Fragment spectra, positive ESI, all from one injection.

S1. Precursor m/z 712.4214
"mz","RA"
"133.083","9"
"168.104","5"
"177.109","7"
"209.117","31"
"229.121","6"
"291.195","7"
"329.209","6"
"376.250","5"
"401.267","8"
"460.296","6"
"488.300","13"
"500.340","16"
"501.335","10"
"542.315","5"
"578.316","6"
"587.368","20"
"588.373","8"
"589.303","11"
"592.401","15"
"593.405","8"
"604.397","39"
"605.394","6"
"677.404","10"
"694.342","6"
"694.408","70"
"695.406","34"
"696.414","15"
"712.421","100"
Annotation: Ranked ion formulas (unconfirmed): C42H59NNaO7+, score 0.10. Precursor loses H2O to 694.408. Observed at 4.9 min.

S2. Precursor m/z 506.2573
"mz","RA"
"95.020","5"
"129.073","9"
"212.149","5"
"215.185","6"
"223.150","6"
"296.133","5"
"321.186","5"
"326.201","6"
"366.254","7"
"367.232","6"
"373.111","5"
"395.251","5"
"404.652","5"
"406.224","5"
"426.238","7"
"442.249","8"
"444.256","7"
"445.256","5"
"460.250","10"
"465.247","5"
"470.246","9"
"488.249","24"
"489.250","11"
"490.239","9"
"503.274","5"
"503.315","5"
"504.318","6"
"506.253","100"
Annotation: Precursor loses CH2O2 to 460.250. Observed at 4.9 min.

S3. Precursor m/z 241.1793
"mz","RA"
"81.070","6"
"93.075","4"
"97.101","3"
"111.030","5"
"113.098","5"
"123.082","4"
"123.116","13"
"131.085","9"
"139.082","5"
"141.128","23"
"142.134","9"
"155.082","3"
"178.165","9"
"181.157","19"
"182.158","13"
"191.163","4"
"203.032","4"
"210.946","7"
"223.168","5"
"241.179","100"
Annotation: Composition C14H25O3+; not identified further. A better scan would help confirm this. Observed at 5.0 min.

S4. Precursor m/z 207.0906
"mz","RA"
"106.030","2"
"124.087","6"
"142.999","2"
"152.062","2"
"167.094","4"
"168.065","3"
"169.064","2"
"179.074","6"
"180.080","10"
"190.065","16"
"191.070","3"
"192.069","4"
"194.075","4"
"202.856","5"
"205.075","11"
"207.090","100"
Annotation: Ion C14H11N2+, likely [M+H]+ of C14H10N2; structure open. Observed at 4.7 min.

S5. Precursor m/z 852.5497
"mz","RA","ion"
"163.073","4","C8H12NaO2+"
"168.100","4","C9H14NO2+"
"176.067","4","C8H11NNaO2+"
"180.104","4",""
"195.110","9",""
"203.093","4",""
"209.118","6",""
"222.187","5",""
"262.125","3",""
"291.193","10",""
"418.297","6",""
"442.255","3",""
"452.868","3",""
"485.300","8","C31H42NaO3+"
"500.332","3",""
"534.392","9",""
"535.396","5",""
"567.336","3",""
"577.191","3",""
"729.478","4",""
"738.470","9",""
"834.549","4","C48H77NNaO9+ (loss of H2O)"
"836.549","3",""
"837.534","4",""
"849.504","3",""
"850.383","3",""
"850.509","4",""
"852.549","100","C48H79NNaO10+ (precursor)"
Annotation: Tentative composition C48H79NNaO10+. This ion alone may not settle the call. Confidence 0.51. Observed at 4.8 min.

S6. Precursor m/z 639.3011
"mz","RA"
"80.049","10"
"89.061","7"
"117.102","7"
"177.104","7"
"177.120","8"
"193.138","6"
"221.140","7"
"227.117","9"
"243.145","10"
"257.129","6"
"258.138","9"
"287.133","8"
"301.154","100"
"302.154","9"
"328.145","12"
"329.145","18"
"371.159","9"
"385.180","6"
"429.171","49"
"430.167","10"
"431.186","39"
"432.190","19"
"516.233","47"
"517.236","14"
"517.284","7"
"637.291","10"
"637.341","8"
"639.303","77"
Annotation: Small ions: 117.102 C5H13N2O+, 80.049 C5H6N+. Observed at 4.8 min.

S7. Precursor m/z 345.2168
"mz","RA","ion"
"121.100","4","C9H13+"
"139.046","4",""
"158.081","5","C7H12NO3+"
"158.989","5",""
"161.069","7","C9H9N2O+"
"162.050","7",""
"170.058","6","C11H8NO+"
"172.031","5",""
"173.075","5",""
"173.990","4",""
"187.091","10",""
"199.098","6",""
"200.092","6",""
"206.067","14",""
"207.074","6","C10H11N2O3+"
"218.776","5",""
"219.063","5",""
"284.197","23","C19H26NO+ (loss of CH3NO2)"
"285.194","36","C18H25N2O+ (loss of C2H4O2)"
"286.208","5",""
"299.204","7",""
"308.130","5",""
"319.229","4",""
"328.191","6","C20H26NO3+ (loss of NH3)"
"329.205","5",""
"332.140","5",""
"334.252","5",""
"345.217","100","C20H29N2O3+ (precursor)"
Annotation: Ion C20H29N2O3+, likely [M+H]+ of C20H28N2O3; structure open. Confidence 0.71. Observed at 4.9 min.

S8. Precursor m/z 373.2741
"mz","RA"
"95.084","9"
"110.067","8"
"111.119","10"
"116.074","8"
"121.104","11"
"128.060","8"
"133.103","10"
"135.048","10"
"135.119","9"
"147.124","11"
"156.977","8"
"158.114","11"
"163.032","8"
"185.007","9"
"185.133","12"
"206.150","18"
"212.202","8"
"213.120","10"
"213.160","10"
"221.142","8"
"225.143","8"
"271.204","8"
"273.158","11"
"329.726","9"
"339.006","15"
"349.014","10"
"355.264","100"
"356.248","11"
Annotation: Precursor loses NH3 to 356.248, H2O to 355.264. Small ions: 147.124 C5H15N4O+. Observed at 4.8 min.

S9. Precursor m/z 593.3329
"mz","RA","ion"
"113.059","4",""
"118.066","5",""
"121.062","5",""
"125.078","4",""
"164.068","6",""
"166.091","8",""
"180.101","79","C10H14NO2+"
"181.105","7",""
"186.936","4",""
"256.978","5",""
"265.109","5",""
"271.143","5","C16H19N2O2+"
"293.080","5",""
"294.086","5","C16H12N3O3+"
"294.128","5","C22H16N+"
"303.169","100","C17H23N2O3+"
"304.171","22",""
"343.164","15","C19H23N2O4+"
"373.174","5","C20H25N2O5+"
"468.244","13","C26H34N3O5+"
"469.259","5",""
"526.189","4",""
"573.238","12",""
"574.248","6",""
"575.391","4",""
"591.328","9",""
"591.390","5",""
"593.336","29","C33H45N4O6+ (precursor)"
Annotation: Ion C33H45N4O6+, likely [M+H]+ of C33H44N4O6; structure open. Confidence 0.88. Observed at 4.8 min.
Ranked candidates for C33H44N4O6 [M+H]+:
  0.46 Urobilinogen, CCC1=C(C)C(Cc2[nH]c(Cc3[nH]c(CC4NC(=O)C(C)=C4CC)c(C)c3CCC(=O)O)c(CCC(=O)O)c2C)NC1=O
  0.06 CCC1=C(C)C(Cc2[nH]c(Cc3[nH]c(CC4NC(=O)C(CC)=C4C)c(C)c3CCC(=O)O)c(CCC(=O)O)c2C)NC1=O
  0.04 CCC1=C(C)C(Cc2[nH]c(Cc3[nH]c(C=C4NC(=O)C(C)C4CC)c(C)c3CCC(=O)O)c(CCC(=O)O)c2C)NC1=O
  0.03 CC=C1C(=O)NC(Cc2[nH]c(Cc3[nH]c(C=C4NC(=O)C(C)C4CC)c(C)c3CCC(=O)O)c(CCC(=O)O)c2C)C1C
  0.41 other

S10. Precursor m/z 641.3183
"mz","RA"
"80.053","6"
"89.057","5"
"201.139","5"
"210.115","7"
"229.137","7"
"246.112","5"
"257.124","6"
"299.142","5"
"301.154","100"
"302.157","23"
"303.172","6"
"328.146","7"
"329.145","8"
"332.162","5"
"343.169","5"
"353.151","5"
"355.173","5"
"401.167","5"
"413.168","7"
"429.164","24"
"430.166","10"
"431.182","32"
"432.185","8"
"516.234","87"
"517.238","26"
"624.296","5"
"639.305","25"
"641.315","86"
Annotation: Ranked ion formulas (unconfirmed): C38H45N2O7+, score 0.14; C30H49N4O9S+, score 0.08. Observed at 4.7 min.

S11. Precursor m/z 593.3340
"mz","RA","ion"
"120.078","5",""
"124.075","11","C7H10NO+"
"149.119","5",""
"164.071","7","C9H10NO2+"
"178.090","7",""
"180.101","100","C10H14NO2+"
"181.104","7",""
"278.131","6","C10H20N3O6+"
"291.168","7","C16H23N2O3+"
"296.143","4","C22H18N+"
"301.159","6","C22H21O+"
"303.169","90","C17H23N2O3+"
"304.175","13",""
"305.182","14",""
"306.128","5","C23H16N+"
"308.151","5",""
"313.155","4",""
"343.169","8","C24H23O2+"
"344.163","5","C23H22NO2+"
"420.194","5",""
"438.208","6",""
"455.258","5","C31H35O3+"
"456.210","9","C24H30N3O6+"
"478.210","4",""
"573.240","7",""
"591.272","10",""
"591.374","7",""
"593.331","13","C33H45N4O6+ (precursor)"
Annotation: [M+H]+ of C33H44N4O6; best candidate, uncertain: Urobilinogen, CCC1=C(C)C(Cc2[nH]c(Cc3[nH]c(CC4NC(=O)C(C)=C4CC)c(C)c3CCC(=O)O)c(CCC(=O)O)c2C)NC1=O. Confidence 0.59. Observed at 4.8 min.
Ranked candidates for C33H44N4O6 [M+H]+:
  0.59 Urobilinogen, CCC1=C(C)C(Cc2[nH]c(Cc3[nH]c(CC4NC(=O)C(C)=C4CC)c(C)c3CCC(=O)O)c(CCC(=O)O)c2C)NC1=O
  0.06 CCC1=C(C)C(Cc2[nH]c(Cc3[nH]c(CC4NC(=O)C(CC)=C4C)c(C)c3CCC(=O)O)c(CCC(=O)O)c2C)NC1=O
  0.35 other

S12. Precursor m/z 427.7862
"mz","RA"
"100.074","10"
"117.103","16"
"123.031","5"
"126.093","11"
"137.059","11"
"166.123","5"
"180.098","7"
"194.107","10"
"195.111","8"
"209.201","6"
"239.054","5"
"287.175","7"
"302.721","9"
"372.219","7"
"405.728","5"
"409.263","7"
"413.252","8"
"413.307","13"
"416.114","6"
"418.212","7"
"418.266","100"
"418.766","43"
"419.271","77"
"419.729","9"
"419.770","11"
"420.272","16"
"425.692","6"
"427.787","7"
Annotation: Small ions: 166.123 C10H16NO+, 117.103 C5H13N2O+. Observed at 4.8 min.

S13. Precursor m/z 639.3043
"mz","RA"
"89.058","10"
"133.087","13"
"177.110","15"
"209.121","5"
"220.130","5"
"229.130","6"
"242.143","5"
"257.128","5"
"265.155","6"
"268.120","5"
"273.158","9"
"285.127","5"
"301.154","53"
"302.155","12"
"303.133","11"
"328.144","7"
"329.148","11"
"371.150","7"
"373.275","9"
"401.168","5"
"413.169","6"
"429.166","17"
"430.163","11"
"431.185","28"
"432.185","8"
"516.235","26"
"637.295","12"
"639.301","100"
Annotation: Small ions: 89.058 C4H9O2+. Possible markers: 89.058 (polyethylene glycol unit). Observed at 4.8 min.

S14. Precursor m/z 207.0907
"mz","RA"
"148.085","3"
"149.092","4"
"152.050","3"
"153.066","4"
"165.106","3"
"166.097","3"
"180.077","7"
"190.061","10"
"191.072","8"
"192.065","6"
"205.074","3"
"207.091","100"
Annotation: Composition C14H11N2+; not identified further. A better scan would help confirm this. Observed at 4.7 min.

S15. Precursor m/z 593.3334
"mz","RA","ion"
"124.074","9","C7H10NO+"
"177.116","4",""
"180.102","100","C10H14NO2+"
"181.102","5",""
"232.128","5","C9H18N3O4+"
"257.169","8",""
"261.010","3",""
"287.164","6","C18H23O3+"
"303.170","75","C17H23N2O3+"
"303.288","4",""
"304.171","14",""
"305.183","6","C17H25N2O3+"
"343.161","8",""
"344.193","4",""
"345.183","5","C24H25O2+"
"406.255","4",""
"413.220","7","C27H29N2O2+"
"431.225","4",""
"438.239","5",""
"468.248","13",""
"469.248","7","C30H33N2O3+"
"470.264","4",""
"511.186","5",""
"573.425","5",""
"590.357","20",""
"591.302","4",""
"591.388","4",""
"593.329","20","C33H45N4O6+ (precursor)"
Annotation: [M+H]+ of C33H44N4O6; best candidate, uncertain: Urobilinogen, CCC1=C(C)C(Cc2[nH]c(Cc3[nH]c(CC4NC(=O)C(C)=C4CC)c(C)c3CCC(=O)O)c(CCC(=O)O)c2C)NC1=O. Confidence 0.61. Observed at 4.9 min.
Ranked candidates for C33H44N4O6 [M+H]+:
  0.61 Urobilinogen, CCC1=C(C)C(Cc2[nH]c(Cc3[nH]c(CC4NC(=O)C(C)=C4CC)c(C)c3CCC(=O)O)c(CCC(=O)O)c2C)NC1=O
  0.06 CCC1=C(C)C(Cc2[nH]c(Cc3[nH]c(CC4NC(=O)C(CC)=C4C)c(C)c3CCC(=O)O)c(CCC(=O)O)c2C)NC1=O
  0.33 other

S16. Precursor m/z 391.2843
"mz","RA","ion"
"109.102","7","C8H13+"
"119.084","8","C9H11+"
"121.100","6","C9H13+"
"133.100","8","C10H13+"
"135.114","5",""
"145.100","7","C11H13+"
"147.115","18","C11H15+"
"159.115","5","C12H15+"
"161.133","16","C12H17+"
"163.147","6","C12H19+"
"187.147","8","C14H19+"
"199.148","12","C15H19+"
"201.163","17","C15H21+"
"215.178","25","C16H23+"
"216.182","9",""
"245.154","7","C16H21O2+"
"261.189","6",""
"309.258","23","C23H33+ (loss of CH6O4)"
"310.257","7",""
"327.268","48","C23H35O+ (loss of CH2O2 + H2O)"
"328.270","10",""
"337.254","23",""
"338.254","12",""
"355.265","84",""
"356.267","22",""
"373.274","100","C24H37O3+ (loss of H2O)"
"374.277","19",""
"391.285","31","C24H39O4+ (precursor)"
Annotation: [M+H]+ of C24H38O4; best candidate, uncertain: 12-Ketolithocholic acid, CC(CCC(=O)O)C1CCC2C3CCC4CC(O)CCC4(C)C3CC(=O)C12C. Confidence 0.59. Observed at 5.0 min.
Ranked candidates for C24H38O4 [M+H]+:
  0.59 12-Ketolithocholic acid, CC(CCC(=O)O)C1CCC2C3CCC4CC(O)CCC4(C)C3CC(=O)C12C
  0.07 CC(CCC(=O)O)C1CCC2C3CCC4CCCCC4(C)C3C(=O)C(O)C12C
  0.04 3beta-Hydroxy-11-oxo-5beta-cholan-24-oic Acid, CC(CCC(=O)O)C1CCC2C3CCC4CC(O)CCC4(C)C3C(=O)CC12C
  0.04 3a,7k-chenodeoxy-cholic-acid, CC(CCC(=O)O)C1CCC2C3C(=O)CC4CC(O)CCC4(C)C3CCC12C
  0.04 7beta-Hydroxy-12-oxo-5beta-cholan-24-oic Acid, CC(CCC(=O)O)C1CCC2C3C(O)CC4CCCCC4(C)C3CC(=O)C12C
  0.22 other

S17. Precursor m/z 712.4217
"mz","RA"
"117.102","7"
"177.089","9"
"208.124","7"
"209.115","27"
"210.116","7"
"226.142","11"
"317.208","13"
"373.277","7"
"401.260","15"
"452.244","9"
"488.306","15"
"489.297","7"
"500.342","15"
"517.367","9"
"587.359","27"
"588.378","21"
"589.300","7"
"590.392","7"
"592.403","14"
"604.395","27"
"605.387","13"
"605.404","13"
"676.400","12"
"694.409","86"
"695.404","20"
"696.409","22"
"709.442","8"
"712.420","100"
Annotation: Precursor loses H2O to 694.409, 2 H2O to 676.400. Small ions: 117.102 C5H13N2O+. Observed at 4.8 min.

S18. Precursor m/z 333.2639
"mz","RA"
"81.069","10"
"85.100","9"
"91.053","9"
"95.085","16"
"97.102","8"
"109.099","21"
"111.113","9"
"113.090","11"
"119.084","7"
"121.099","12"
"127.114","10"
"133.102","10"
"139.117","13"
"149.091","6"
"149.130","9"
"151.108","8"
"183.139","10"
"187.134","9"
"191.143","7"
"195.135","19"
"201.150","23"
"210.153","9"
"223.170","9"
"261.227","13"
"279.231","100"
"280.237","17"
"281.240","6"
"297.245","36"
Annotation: Composition C18H37O5+; not identified further. A better scan would help confirm this. Observed at 4.9 min.

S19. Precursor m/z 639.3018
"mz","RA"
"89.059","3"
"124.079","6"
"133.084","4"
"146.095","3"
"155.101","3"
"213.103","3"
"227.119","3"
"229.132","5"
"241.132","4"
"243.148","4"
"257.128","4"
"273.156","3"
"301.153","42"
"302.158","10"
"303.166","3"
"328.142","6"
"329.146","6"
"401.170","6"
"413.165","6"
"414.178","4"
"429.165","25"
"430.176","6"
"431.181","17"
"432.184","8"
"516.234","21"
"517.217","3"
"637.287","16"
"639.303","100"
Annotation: Small ions: 89.059 C4H9O2+. Observed at 4.8 min.

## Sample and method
Organism or sample type: Homo sapiens
Mass spectrometer: maXis
Study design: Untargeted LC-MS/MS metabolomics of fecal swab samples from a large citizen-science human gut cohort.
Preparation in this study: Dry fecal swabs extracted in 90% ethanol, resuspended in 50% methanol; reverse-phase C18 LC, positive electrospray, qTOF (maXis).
Clinical group: unhealthy (not otherwise specified)
Extract: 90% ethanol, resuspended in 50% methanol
Material: feces
Title: AmericanGut3K dataset
Tags: Fecal
Repository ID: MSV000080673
